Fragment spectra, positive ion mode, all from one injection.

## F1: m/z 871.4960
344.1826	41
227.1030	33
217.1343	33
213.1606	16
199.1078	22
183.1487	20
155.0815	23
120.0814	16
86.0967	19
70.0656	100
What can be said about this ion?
Likely formula C43H66N8O11 ([M+H]+, ion C43H67N8O11+). Estimated probability 0.86. RT 6.1 min.
Peak formulas, by exact mass: 227.1030 = C10H15N2O4+; 217.1343 = C13H17N2O+; 213.1606 = C11H21N2O2+; 199.1078 = C9H15N2O3+; 183.1487 = C10H19N2O+; 155.0815 = C7H11N2O2+; 120.0814 = C8H10N+; 86.0967 = C5H12N+; 70.0656 = C4H8N+

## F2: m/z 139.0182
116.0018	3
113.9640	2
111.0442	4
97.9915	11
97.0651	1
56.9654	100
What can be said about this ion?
Likely calcium adduct ion: CaC4H7N2O+. Estimated probability 0.92. RT 6.3 min.

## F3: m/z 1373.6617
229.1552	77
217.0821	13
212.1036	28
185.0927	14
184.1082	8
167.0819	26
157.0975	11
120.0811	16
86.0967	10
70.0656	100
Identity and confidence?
Low-mass fragments fit 167.0819 C8H11N2O2+, 157.0975 C7H13N2O2+, 120.0811 C8H10N+, 86.0967 C5H12N+, 70.0656 C4H8N+. Commonly read as 120.0811 (phenylalanine immonium), 70.0656 (proline immonium), though other structures fit. No confident formula. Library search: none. RT 6.1 min.

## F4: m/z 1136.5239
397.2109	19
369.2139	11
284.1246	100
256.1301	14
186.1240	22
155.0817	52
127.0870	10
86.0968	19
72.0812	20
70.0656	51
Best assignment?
Low-mass fragments fit 155.0817 C7H11N2O2+, 127.0870 C6H11N2O+, 86.0968 C5H12N+, 72.0812 C4H10N+, 70.0656 C4H8N+. Commonly read as 86.0968 (leucine or isoleucine immonium), 70.0656 (proline immonium), though other structures fit. No confident formula. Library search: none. RT 5.7 min.

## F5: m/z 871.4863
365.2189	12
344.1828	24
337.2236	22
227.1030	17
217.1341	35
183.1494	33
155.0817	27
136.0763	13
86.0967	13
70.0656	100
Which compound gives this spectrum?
Low-mass fragments fit 155.0817 C7H11N2O2+, 136.0763 C8H10NO+, 86.0967 C5H12N+, 70.0656 C4H8N+. Commonly read as 70.0656 (proline immonium), though other structures fit. No confident formula. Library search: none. RT 6.0 min.

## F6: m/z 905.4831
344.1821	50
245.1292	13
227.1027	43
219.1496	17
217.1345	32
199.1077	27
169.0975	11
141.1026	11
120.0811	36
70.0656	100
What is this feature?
Low-mass fragments fit 169.0975 C8H13N2O2+, 141.1026 C7H13N2O+, 120.0811 C8H10N+, 70.0656 C4H8N+. Commonly read as 120.0811 (phenylalanine immonium), 70.0656 (proline immonium), though other structures fit. No confident formula. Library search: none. RT 6.3 min.

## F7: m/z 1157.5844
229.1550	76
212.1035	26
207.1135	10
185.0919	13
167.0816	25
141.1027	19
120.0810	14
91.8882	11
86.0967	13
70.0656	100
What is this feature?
Ion formula probably C53H81N12O17+. Estimated probability 0.63. RT 5.9 min.
Peak formulas, by exact mass: 229.1550 = C11H21N2O3+; 212.1035 = C9H14N3O3+; 207.1135 = C11H15N2O2+; 185.0919 = C8H13N2O3+; 167.0816 = C8H11N2O2+; 141.1027 = C7H13N2O+; 120.0810 = C8H10N+; 86.0967 = C5H12N+; 70.0656 = C4H8N+

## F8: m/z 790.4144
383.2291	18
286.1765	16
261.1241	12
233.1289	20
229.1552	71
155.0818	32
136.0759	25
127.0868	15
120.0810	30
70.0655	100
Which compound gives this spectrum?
[M+H]+ of C41H55N7O9; a weak lead is CCC(C)C(NC(=O)C1CCCN1C(=O)CNC(=O)C1CCCN1C(=O)C(Cc1ccccc1)NC(=O)C1CCCN1C(=O)C(N)Cc1ccc(O)cc1)C(=O)O or something close to it. Estimated probability 0.70. RT 6.0 min.
Ranked candidates for C41H55N7O9 [M+H]+: CCC(C)C(NC(=O)C1CCCN1C(=O)CNC(=O)C1CCCN1C(=O)C(Cc1ccccc1)NC(=O)C1CCCN1C(=O)C(N)Cc1ccc(O)cc1)C(=O)O 70%; CC(C)CC(NC(=O)C1CCCN1C(=O)CNC(=O)C1CCCN1C(=O)C(Cc1ccccc1)NC(=O)C1CCCN1C(=O)C(N)Cc1ccc(O)cc1)C(=O)O (in silico) 3%; other 27%
Peak formulas, by exact mass: 286.1765 = C13H24N3O4+; 261.1241 = C14H17N2O3+; 233.1289 = C13H17N2O2+; 229.1552 = C11H21N2O3+; 155.0818 = C7H11N2O2+; 136.0759 = C8H10NO+; 127.0868 = C6H11N2O+; 120.0810 = C8H10N+; 70.0655 = C4H8N+

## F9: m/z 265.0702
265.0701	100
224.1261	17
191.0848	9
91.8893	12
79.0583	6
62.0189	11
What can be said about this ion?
Composition C12H10N4NaO2+; not identified further. Another ion of the same compound would help confirm this. RT 5.9 min.

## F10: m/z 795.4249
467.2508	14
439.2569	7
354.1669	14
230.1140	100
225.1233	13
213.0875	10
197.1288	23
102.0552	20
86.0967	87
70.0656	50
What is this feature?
Likely formula C36H58N8O12 ([M+H]+, ion C36H59N8O12+). Estimated probability 0.89. RT 6.1 min.
Peak formulas, by exact mass: 230.1140 = C9H16N3O4+; 225.1233 = C11H17N2O3+; 213.0875 = C9H13N2O4+; 197.1288 = C10H17N2O2+; 102.0552 = C4H8NO2+; 86.0967 = C5H12N+; 70.0656 = C4H8N+

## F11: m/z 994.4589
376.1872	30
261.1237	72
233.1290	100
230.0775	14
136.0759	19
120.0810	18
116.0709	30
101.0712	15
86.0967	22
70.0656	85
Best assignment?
Low-mass fragments fit 136.0759 C8H10NO+, 120.0810 C8H10N+, 116.0709 C5H10NO2+, 101.0712 C4H9N2O+, 86.0967 C5H12N+, 70.0656 C4H8N+. Commonly read as 136.0759 (tyrosine immonium), 120.0810 (phenylalanine immonium), 70.0656 (proline immonium), though other structures fit. No confident formula. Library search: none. RT 6.3 min.

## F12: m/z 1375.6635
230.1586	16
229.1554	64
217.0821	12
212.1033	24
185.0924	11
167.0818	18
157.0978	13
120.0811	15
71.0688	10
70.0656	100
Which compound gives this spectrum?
Low-mass fragments fit 167.0818 C8H11N2O2+, 157.0978 C7H13N2O2+, 120.0811 C8H10N+, 70.0656 C4H8N+. Commonly read as 120.0811 (phenylalanine immonium), 70.0656 (proline immonium), though other structures fit. No confident formula. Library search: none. RT 6.1 min.

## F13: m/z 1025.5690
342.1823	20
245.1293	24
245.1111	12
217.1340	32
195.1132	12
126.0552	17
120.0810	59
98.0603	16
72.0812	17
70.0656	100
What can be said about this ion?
Ion formula probably C50H77N10O13+. Estimated probability 0.75. RT 5.9 min.
Peak formulas, by exact mass: 342.1823 = C19H24N3O3+; 245.1293 = C14H17N2O2+; 217.1340 = C13H17N2O+; 195.1132 = C10H15N2O2+; 126.0552 = C6H8NO2+; 120.0810 = C8H10N+; 98.0603 = C5H8NO+; 72.0812 = C4H10N+; 70.0656 = C4H8N+

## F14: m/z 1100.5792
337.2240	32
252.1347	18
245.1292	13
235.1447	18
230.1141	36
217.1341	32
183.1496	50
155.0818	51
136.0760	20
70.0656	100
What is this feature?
[M+H]+ of C55H77N11O13; a weak lead is CCC(C)C(NC(=O)C1CCCN1C(=O)CNC(=O)C1CCCN1C(=O)C(Cc1ccccc1)NC(=O)C1CCCN1C(=O)C(Cc1ccc(O)cc1)NC(=O)C(N)C(C)C)C(=O)N1CCCC1C(=O)NC(CC(N)=O)C(=O)O or something close to it. Likely class: Carboxylic acids and derivatives. Estimated probability 0.56. RT 5.9 min.
Ranked candidates for C55H77N11O13 [M+H]+: CCC(C)C(NC(=O)C1CCCN1C(=O)CNC(=O)C1CCCN1C(=O)C(Cc1ccccc1)NC(=O)C1CCCN1C(=O)C(Cc1ccc(O)cc1)NC(=O)C(N)C(C)C)C(=O)N1CCCC1C(=O)NC(CC(N)=O)C(=O)O 56%; other 44%
Peak formulas, by exact mass: 337.2240 = C17H29N4O3+; 252.1347 = C12H18N3O3+; 245.1292 = C14H17N2O2+; 235.1447 = C13H19N2O2+; 230.1141 = C9H16N3O4+; 217.1341 = C13H17N2O+; 183.1496 = C10H19N2O+; 155.0818 = C7H11N2O2+; 136.0760 = C8H10NO+; 70.0656 = C4H8N+

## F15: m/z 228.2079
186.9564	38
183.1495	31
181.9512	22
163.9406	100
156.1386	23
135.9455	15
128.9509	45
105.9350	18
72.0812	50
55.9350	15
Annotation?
Ion formula probably C12H26N3O+. A better scan would help confirm this. Much of the strong signal is not assigned to this ion. RT 5.9 min.

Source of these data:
Sample origin: Sutterella wadsworthensis
Instrument: Q Exactive
This injection: method: C18 reverse phase, positive mode, Q Exactive; setting: anaerobic culture; medium: diluted BHI (5x) with added chemical compounds; extract: methanol-water (1:1); time: 48 h
Study: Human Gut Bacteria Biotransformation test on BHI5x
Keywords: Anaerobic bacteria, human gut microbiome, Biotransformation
